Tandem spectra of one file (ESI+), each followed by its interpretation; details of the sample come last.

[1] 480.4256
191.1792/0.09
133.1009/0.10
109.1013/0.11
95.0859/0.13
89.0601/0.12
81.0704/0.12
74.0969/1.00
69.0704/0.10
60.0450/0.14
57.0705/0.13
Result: Tentative composition C26H58NO6+. This scan alone may not settle the call. (p = 0.85). RT = 9.7 min.
Peak formulas, by exact mass: 57.0705 C4H9+; 69.0704 C5H9+; 81.0704 C6H9+; 95.0859 C7H11+; 109.1013 C8H13+; 191.1792 C14H23+

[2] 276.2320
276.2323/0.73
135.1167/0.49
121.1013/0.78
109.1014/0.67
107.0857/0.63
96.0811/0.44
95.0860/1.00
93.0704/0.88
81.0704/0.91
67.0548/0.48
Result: Tentative composition C18H30NO+. (p = 0.82). RT = 9.7 min.
Peak formulas, by exact mass: 67.0548 C5H7+; 81.0704 C6H9+; 93.0704 C7H9+; 95.0860 C7H11+; 96.0811 C6H10N+; 107.0857 C8H11+; 109.1014 C8H13+; 276.2323 C18H30NO+ precursor

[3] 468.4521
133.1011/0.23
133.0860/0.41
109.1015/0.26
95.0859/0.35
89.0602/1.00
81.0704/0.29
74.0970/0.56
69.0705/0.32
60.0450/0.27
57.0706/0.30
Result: By mass alone: 109.1015 C8H13+, 95.0859 C7H11+, 89.0602 C4H9O2+, 81.0704 C6H9+. Possible markers: 89.0602 (polyethylene glycol unit). RT = 9.7 min

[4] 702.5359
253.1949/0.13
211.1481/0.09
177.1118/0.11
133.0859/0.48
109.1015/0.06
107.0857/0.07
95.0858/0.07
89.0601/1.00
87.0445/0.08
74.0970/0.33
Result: Tentative composition C35H76NO12+. (p = 0.50). RT = 9.7 min.
Peak formulas, by exact mass: 87.0445 C4H7O2+; 89.0601 C4H9O2+; 95.0858 C7H11+; 107.0857 C8H11+; 109.1015 C8H13+; 177.1118 C8H17O4+; 211.1481 C16H19+; 253.1949 C19H25+

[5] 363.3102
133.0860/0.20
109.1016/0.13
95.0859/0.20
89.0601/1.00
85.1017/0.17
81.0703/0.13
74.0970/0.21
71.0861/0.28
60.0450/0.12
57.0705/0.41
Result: Likely 3,6,9,12-Tetraoxatetracosan-1-ol, CCCCCCCCCCCCOCCOCCOCCOCCO or a close isomer (C20H42O5, [M+H]+). This scan alone may not settle the call. (p = 0.80). RT = 9.7 min.
Peak formulas, by exact mass: 57.0705 C4H9+; 71.0861 C5H11+; 81.0703 C6H9+; 85.1017 C6H13+; 95.0859 C7H11+; 109.1016 C8H13+
Ranked candidates for C20H42O5 [M+H]+: 3,6,9,12-Tetraoxatetracosan-1-ol, CCCCCCCCCCCCOCCOCCOCCOCCO, p=0.80; not listed, p=0.20

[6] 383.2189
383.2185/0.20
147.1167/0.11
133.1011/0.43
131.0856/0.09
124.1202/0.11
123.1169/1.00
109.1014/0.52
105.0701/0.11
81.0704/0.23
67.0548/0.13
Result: Tentative composition C22H32NaO4+. (p = 0.65). RT = 9.7 min.
Peak formulas, by exact mass: 67.0548 C5H7+; 81.0704 C6H9+; 105.0701 C8H9+; 109.1014 C8H13+; 383.2185 C22H32NaO4+ precursor

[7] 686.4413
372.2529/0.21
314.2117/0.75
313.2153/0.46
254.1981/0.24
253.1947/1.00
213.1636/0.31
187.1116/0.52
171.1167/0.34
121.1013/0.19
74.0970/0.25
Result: By mass alone: 171.1167 C13H15+. RT = 9.7 min

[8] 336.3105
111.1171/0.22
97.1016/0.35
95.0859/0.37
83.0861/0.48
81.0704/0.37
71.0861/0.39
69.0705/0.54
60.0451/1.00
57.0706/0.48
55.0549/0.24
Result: The ion is C18H42NO4+. Likely class: Organooxygen compounds. This scan alone may not settle the call. (p = 0.98). RT = 9.7 min.
Peak formulas, by exact mass: 55.0549 C4H7+; 57.0706 C4H9+; 69.0705 C5H9+; 71.0861 C5H11+; 81.0704 C6H9+; 83.0861 C6H11+; 95.0859 C7H11+; 97.1016 C7H13+; 111.1171 C8H15+

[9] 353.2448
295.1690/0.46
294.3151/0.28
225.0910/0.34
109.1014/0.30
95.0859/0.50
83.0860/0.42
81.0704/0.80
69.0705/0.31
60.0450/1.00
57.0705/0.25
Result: Ion C22H34NaO2+, likely [M+Na]+ of C22H34O2; structure open. This ion alone may not settle the call. (p = 0.78). RT = 9.8 min.
Peak formulas, by exact mass: 57.0705 C4H9+; 69.0705 C5H9+; 81.0704 C6H9+; 83.0860 C6H11+; 95.0859 C7H11+; 109.1014 C8H13+

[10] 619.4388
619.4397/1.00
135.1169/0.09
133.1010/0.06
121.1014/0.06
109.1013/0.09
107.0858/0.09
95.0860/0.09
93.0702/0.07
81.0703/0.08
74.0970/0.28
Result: Ion C31H64NaO10+, likely [M+Na]+ of C31H64O10; structure open. This ion alone may not settle the call. (p = 0.71). RT = 9.8 min.
Peak formulas, by exact mass: 81.0703 C6H9+; 93.0702 C7H9+; 95.0860 C7H11+; 107.0858 C8H11+; 109.1013 C8H13+; 619.4397 C31H64NaO10+ precursor

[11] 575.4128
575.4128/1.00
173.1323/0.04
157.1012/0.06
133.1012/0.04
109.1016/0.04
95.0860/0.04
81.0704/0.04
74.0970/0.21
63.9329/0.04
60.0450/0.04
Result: Tentative composition C29H60NaO9+. This ion alone may not settle the call. (p = 0.79). RT = 9.8 min.
Peak formulas, by exact mass: 81.0704 C6H9+; 95.0860 C7H11+; 109.1016 C8H13+; 157.1012 C12H13+; 575.4128 C29H60NaO9+ precursor

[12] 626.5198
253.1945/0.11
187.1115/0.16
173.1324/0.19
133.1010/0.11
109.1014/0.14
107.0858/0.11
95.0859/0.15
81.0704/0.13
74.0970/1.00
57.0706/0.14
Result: Tentative composition C33H72NO9+. The call may need more than this one scan. (p = 0.68). RT = 9.8 min.
Peak formulas, by exact mass: 57.0706 C4H9+; 81.0704 C6H9+; 95.0859 C7H11+; 107.0858 C8H11+; 109.1014 C8H13+; 187.1115 C13H15O+; 253.1945 C19H25+

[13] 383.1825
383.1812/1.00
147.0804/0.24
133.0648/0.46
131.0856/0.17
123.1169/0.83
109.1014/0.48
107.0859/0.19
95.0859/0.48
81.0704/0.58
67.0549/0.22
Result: Ion C21H28NaO5+, likely [M+Na]+ of C21H28O5; structure open. (p = 0.77). RT = 9.8 min.
Peak formulas, by exact mass: 67.0549 C5H7+; 81.0704 C6H9+; 95.0859 C7H11+; 107.0859 C8H11+; 109.1014 C8H13+; 133.0648 C9H9O+; 147.0804 C10H11O+; 383.1812 C21H28NaO5+ precursor

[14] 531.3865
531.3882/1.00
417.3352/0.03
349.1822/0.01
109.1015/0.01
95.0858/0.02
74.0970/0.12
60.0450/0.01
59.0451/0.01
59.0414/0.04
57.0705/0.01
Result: The ion is C27H56NaO8+. This ion alone may not settle the call. RT = 9.8 min

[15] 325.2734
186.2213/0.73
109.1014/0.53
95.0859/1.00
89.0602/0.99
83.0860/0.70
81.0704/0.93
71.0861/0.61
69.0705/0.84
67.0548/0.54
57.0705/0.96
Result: Ion C20H37O3+, likely [M+H]+ of C20H36O3; structure open. (p = 0.71). RT = 9.8 min.
Peak formulas, by exact mass: 57.0705 C4H9+; 67.0548 C5H7+; 69.0705 C5H9+; 71.0861 C5H11+; 81.0704 C6H9+; 83.0860 C6H11+; 95.0859 C7H11+; 109.1014 C8H13+

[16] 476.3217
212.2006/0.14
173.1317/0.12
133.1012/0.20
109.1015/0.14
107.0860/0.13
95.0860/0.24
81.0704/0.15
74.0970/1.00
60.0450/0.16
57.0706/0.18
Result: By mass alone: 109.1015 C8H13+, 107.0860 C8H11+, 95.0860 C7H11+. RT = 9.8 min

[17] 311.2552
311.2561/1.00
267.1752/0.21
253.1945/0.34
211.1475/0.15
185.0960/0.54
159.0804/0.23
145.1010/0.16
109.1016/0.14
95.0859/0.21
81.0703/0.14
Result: The ion is C17H36NaO3+. This ion alone may not settle the call. RT = 9.8 min

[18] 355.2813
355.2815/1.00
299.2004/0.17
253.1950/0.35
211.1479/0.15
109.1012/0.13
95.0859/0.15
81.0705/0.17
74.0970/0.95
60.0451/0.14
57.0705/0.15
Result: Tentative composition C19H40NaO4+. This ion alone may not settle the call. RT = 9.9 min

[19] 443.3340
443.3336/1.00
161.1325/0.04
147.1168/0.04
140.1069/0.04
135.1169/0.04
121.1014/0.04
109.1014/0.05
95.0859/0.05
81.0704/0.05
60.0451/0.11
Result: Tentative composition C23H48NaO6+. This ion alone may not settle the call. (p = 0.74). RT = 9.9 min.
Peak formulas, by exact mass: 81.0704 C6H9+; 95.0859 C7H11+; 109.1014 C8H13+; 161.1325 C12H17+; 443.3336 C23H48NaO6+ precursor

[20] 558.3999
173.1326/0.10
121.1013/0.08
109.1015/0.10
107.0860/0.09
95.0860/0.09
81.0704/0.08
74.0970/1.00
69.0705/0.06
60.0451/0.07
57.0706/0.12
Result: Tentative composition C30H56NO8+. The call may need more than this one scan. (p = 0.61). RT = 9.9 min.
Peak formulas, by exact mass: 57.0706 C4H9+; 69.0705 C5H9+; 81.0704 C6H9+; 95.0860 C7H11+; 107.0860 C8H11+; 109.1015 C8H13+

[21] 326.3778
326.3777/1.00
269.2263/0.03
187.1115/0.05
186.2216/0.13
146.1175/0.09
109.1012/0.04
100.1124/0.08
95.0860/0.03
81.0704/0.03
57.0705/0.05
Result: Tentative composition C22H48N+. RT = 9.9 min

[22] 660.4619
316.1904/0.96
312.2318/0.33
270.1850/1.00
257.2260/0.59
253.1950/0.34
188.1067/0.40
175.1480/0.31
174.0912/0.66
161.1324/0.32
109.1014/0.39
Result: Ranked ion formulas (unconfirmed): C42H62NO5+ (score 0.67, explains 92%). Under C42H62NO5+: main product ions: 316.1904 C19H26NO3+, 312.2318 C21H30NO+, 270.1850 C18H24NO+, 257.2260 C19H29+, 253.1950 C19H25+, 188.1067 C12H14NO+, 175.1480 C13H19+, 174.0912 C11H12NO+, 161.1324 C12H17+, 109.1014 C8H13+. RT = 9.9 min

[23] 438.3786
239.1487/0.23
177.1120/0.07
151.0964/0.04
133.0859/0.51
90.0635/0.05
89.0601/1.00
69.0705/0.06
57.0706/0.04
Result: Ion C23H52NO6+, likely [M+NH4]+ of C23H48O6; structure open. (p = 0.87). RT = 9.9 min.
Peak formulas, by exact mass: 57.0706 C4H9+; 69.0705 C5H9+; 151.0964 C6H15O4+; 239.1487 C10H23O6+
Ranked candidates for C23H48O6 [M+NH4]+: 2-[2-[2-[2-(2-tridecoxyethoxy)ethoxy]ethoxy]ethoxy]ethanol, CCCCCCCCCCCCCOCCOCCOCCOCCOCCO, p=0.20; CCCCCCCCCCCC(C)OCCOCCOCCOCCOCCO (in silico), p=0.11; not listed, p=0.69

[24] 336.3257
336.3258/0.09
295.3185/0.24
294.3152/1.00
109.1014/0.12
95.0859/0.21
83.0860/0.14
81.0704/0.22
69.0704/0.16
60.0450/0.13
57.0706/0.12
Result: Ion C22H42NO+, likely [M+H]+ of C22H41NO; structure open. (p = 0.76). RT = 9.9 min.
Peak formulas, by exact mass: 57.0706 C4H9+; 60.0450 C2H6NO+; 69.0704 C5H9+; 81.0704 C6H9+; 83.0860 C6H11+; 95.0859 C7H11+; 109.1014 C8H13+; 294.3152 C20H40N+ loss of C2H2O; 336.3258 C22H42NO+ precursor

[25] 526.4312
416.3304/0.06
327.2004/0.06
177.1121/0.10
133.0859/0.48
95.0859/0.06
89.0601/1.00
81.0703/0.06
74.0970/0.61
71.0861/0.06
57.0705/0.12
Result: Tentative composition C27H60NO8+. (p = 0.62). RT = 9.9 min.
Peak formulas, by exact mass: 57.0705 C4H9+; 71.0861 C5H11+; 81.0703 C6H9+; 95.0859 C7H11+

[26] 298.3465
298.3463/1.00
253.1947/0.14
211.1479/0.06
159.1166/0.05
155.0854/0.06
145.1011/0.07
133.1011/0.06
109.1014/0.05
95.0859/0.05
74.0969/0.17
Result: The ion is C20H44N+. RT = 9.9 min

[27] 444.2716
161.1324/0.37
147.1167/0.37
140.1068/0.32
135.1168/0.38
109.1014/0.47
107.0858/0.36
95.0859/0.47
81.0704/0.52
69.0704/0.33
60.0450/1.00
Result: Tentative composition C24H39NNaO5+. This ion alone may not settle the call. (p = 0.54). RT = 9.9 min.
Peak formulas, by exact mass: 60.0450 C2H6NO+; 69.0704 C5H9+; 81.0704 C6H9+; 95.0859 C7H11+; 107.0858 C8H11+; 109.1014 C8H13+; 140.1068 C8H14NO+; 161.1324 C12H17+

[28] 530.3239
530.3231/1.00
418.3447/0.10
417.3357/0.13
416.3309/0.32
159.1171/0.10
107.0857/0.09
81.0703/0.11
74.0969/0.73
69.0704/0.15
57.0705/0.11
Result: By mass alone: 107.0857 C8H11+, 81.0703 C6H9+, 69.0704 C5H9+. RT = 9.9 min

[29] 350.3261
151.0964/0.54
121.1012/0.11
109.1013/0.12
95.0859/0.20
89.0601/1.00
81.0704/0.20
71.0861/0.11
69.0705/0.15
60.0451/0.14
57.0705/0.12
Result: Tentatively 2-[2-(2-tridecoxyethoxy)ethoxy]ethanol, CCCCCCCCCCCCCOCCOCCOCCO or a related isomer (C19H40O4, [M+NH4]+). (p = 0.51). RT = 9.9 min.
Peak formulas, by exact mass: 57.0705 C4H9+; 69.0705 C5H9+; 71.0861 C5H11+; 81.0704 C6H9+; 95.0859 C7H11+; 109.1013 C8H13+; 151.0964 C6H15O4+
Ranked candidates for C19H40O4 [M+NH4]+: 2-[2-(2-tridecoxyethoxy)ethoxy]ethanol, CCCCCCCCCCCCCOCCOCCOCCO, p=0.38; 2-[2-(2-tridecan-2-yloxyethoxy)ethoxy]ethanol, CCCCCCCCCCCC(C)OCCOCCOCCO, p=0.05; 2-[2-[2-(11-methyldodecoxy)ethoxy]ethoxy]ethanol, CC(C)CCCCCCCCCCOCCOCCOCCO, p=0.04; not listed, p=0.53

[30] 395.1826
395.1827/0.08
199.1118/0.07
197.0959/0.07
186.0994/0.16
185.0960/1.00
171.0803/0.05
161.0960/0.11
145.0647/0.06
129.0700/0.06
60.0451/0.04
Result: Ion C22H28NaO5+, likely [M+Na]+ of C22H28O5; structure open. (p = 0.81). RT = 9.9 min.
Peak formulas, by exact mass: 129.0700 C10H9+; 145.0647 C10H9O+; 161.0960 C11H13O+; 171.0803 C12H11O+; 185.0960 C13H13O+; 197.0959 C14H13O+; 199.1118 C14H15O+; 395.1827 C22H28NaO5+ precursor

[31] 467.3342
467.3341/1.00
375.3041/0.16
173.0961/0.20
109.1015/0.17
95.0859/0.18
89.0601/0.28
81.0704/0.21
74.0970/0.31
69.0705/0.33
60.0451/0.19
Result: By mass alone: 109.1015 C8H13+, 95.0859 C7H11+, 89.0601 C4H9O2+. Possible markers: 89.0601 (polyethylene glycol unit). RT = 9.9 min

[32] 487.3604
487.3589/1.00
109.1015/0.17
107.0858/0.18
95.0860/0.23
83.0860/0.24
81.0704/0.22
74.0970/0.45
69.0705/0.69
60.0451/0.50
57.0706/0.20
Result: Ion C25H52NaO7+, likely [M+Na]+ of C25H52O7; structure open. Likely class: Organooxygen compounds. This ion alone may not settle the call. (p = 0.87). RT = 9.9 min.
Peak formulas, by exact mass: 57.0706 C4H9+; 69.0705 C5H9+; 81.0704 C6H9+; 83.0860 C6H11+; 95.0860 C7H11+; 107.0858 C8H11+; 109.1015 C8H13+; 487.3589 C25H52NaO7+ precursor

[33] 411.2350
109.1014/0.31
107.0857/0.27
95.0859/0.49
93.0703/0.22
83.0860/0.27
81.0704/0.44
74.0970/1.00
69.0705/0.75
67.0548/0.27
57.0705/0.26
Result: Tentative composition C20H36NaO7+. The call may need more than this one scan. (p = 0.53). RT = 9.9 min.
Peak formulas, by exact mass: 57.0705 C4H9+; 67.0548 C5H7+; 69.0705 C5H9+; 81.0704 C6H9+; 83.0860 C6H11+; 93.0703 C7H9+; 95.0859 C7H11+; 107.0857 C8H11+; 109.1014 C8H13+

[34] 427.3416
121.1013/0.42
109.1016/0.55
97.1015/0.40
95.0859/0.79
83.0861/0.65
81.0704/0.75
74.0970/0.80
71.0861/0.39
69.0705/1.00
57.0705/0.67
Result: Tentative composition C25H47O5+. RT = 9.9 min.
Peak formulas, by exact mass: 57.0705 C4H9+; 69.0705 C5H9+; 71.0861 C5H11+; 81.0704 C6H9+; 83.0861 C6H11+; 95.0859 C7H11+; 97.1015 C7H13+; 109.1016 C8H13+

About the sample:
Source given for the study: environmental samples
MS platform: Q Exactive HF
Preparation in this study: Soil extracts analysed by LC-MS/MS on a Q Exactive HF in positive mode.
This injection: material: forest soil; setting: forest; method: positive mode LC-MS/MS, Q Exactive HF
Study: Tuebingen Forest Soil Meta-Metabolome
Tags: Soil, Meta-Metabolome
